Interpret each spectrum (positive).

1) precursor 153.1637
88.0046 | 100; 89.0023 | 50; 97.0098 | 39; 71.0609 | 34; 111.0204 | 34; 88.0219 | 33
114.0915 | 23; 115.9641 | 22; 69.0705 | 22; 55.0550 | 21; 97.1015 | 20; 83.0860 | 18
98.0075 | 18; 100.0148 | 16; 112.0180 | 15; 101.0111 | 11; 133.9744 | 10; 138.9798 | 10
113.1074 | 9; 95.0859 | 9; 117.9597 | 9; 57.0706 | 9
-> Ion formula probably C11H21+. Some main peaks are unassigned, so the spectrum may be mixed. Retention time: 3686 s.

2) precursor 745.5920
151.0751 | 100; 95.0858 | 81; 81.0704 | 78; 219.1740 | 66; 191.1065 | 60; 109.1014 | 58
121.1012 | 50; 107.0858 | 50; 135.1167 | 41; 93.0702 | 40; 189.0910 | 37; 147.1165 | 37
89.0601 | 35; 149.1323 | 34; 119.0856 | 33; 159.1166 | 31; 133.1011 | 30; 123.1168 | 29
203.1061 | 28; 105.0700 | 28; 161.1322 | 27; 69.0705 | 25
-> Low-mass fragments fit 161.1322 C12H17+, 159.1166 C12H15+, 149.1323 C11H17+, 147.1165 C11H15+, 135.1167 C10H15+, 133.1011 C10H13+, 123.1168 C9H15+, 121.1012 C9H13+, 119.0856 C9H11+, 109.1014 C8H13+, 107.0858 C8H11+, 105.0700 C8H9+, 95.0858 C7H11+, 93.0702 C7H9+, 89.0601 C4H9O2+, 81.0704 C6H9+. Often a marker: 89.0601 (polyethylene glycol unit); isomers are possible. Candidate ion formulas, none certain: C41H81N2O9+ (score 0.09, explains 96%). Retention time: 3690 s.

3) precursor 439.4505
95.0858 | 100 "C7H11+"; 81.0703 | 95 "C6H9+"; 97.1014 | 68 "C7H13+"; 109.1013 | 57 "C8H13+"; 83.0860 | 55 "C6H11+"; 69.0704 | 49 "C5H9+"
89.0601 | 42; 111.1169 | 36 "C8H15+"; 57.0706 | 35 "C4H9+"; 67.0548 | 34 "C5H7+"; 123.1168 | 34 "C9H15+"; 133.0858 | 29
71.0861 | 25 "C5H11+"; 137.1323 | 21 "C10H17+"; 85.1016 | 15 "C6H13+"; 55.0549 | 15 "C4H7+"; 164.1068 | 14; 125.1324 | 10 "C9H17+"
422.3409 | 9; 151.1479 | 8 "C11H19+"; 239.1489 | 7; 96.0893 | 7
-> C29H59O2+; most likely C29H58O2 as [M+H]+. No structure assigned. Retention time: 3686 s.

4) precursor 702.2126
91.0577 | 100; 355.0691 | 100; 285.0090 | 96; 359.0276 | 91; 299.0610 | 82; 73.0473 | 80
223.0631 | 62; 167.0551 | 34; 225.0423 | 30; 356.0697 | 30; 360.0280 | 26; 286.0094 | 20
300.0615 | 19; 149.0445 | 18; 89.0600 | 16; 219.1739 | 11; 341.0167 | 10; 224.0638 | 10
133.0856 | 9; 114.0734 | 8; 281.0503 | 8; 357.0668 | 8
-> Likely siloxane background ion. Retention time: 3684 s.

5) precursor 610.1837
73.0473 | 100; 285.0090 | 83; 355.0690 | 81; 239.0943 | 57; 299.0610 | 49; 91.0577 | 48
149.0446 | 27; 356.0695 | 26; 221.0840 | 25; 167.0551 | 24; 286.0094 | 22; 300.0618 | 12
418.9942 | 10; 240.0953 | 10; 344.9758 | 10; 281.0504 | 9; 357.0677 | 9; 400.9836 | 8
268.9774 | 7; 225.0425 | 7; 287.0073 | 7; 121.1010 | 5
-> Likely siloxane background ion. Retention time: 3686 s.

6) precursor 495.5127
95.0858 | 100 "C7H11+"; 81.0703 | 75 "C6H9+"; 89.0601 | 63; 97.1014 | 56 "C7H13+"; 109.1013 | 52 "C8H13+"; 83.0860 | 45 "C6H11+"
57.0706 | 37 "C4H9+"; 69.0704 | 37 "C5H9+"; 133.0858 | 36; 67.0548 | 32 "C5H7+"; 219.1739 | 31; 123.1168 | 29 "C9H15+"
71.0861 | 28 "C5H11+"; 111.1170 | 27 "C8H15+"; 85.1015 | 19 "C6H13+"; 55.0549 | 14 "C4H7+"; 137.1324 | 13 "C10H17+"; 125.1323 | 8 "C9H17+"
151.1479 | 8 "C11H19+"; 121.1011 | 7 "C9H13+"; 177.1117 | 7; 230.2478 | 7
-> Ion formula probably C33H67O2+. This ion alone may not settle the call. Retention time: 3692 s.

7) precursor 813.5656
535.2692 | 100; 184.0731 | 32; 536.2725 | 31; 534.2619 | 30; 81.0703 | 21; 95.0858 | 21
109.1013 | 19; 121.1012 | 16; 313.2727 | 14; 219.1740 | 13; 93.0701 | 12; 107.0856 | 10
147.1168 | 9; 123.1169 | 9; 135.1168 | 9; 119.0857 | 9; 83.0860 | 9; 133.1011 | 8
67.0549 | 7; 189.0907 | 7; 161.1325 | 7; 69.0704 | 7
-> Low-mass fragments fit 161.1325 C12H17+, 147.1168 C11H15+, 135.1168 C10H15+, 133.1011 C10H13+, 123.1169 C9H15+, 121.1012 C9H13+, 119.0857 C9H11+, 109.1013 C8H13+, 107.0856 C8H11+, 95.0858 C7H11+, 93.0701 C7H9+, 83.0860 C6H11+, 81.0703 C6H9+, 69.0704 C5H9+. Retention time: 3682 s.

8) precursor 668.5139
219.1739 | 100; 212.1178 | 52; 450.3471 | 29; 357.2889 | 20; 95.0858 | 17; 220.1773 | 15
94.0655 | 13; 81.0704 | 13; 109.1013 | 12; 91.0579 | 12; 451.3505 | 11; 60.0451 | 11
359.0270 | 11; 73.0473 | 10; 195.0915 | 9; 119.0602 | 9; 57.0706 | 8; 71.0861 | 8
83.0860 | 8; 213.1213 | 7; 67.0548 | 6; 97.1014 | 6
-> Low-mass fragments fit 119.0602 C7H7N2+, 109.1013 C8H13+, 97.1014 C7H13+, 95.0858 C7H11+, 94.0655 C6H8N+, 83.0860 C6H11+, 81.0704 C6H9+, 67.0548 C5H7+. Retention time: 3682 s.

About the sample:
Species: Nelumbo nucifera
Instrument: Q Exactive
Study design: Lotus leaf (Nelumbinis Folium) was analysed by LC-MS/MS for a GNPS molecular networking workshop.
Sample: material: leaf; method: Q Exactive
Title: Workshop molecular network
MassIVE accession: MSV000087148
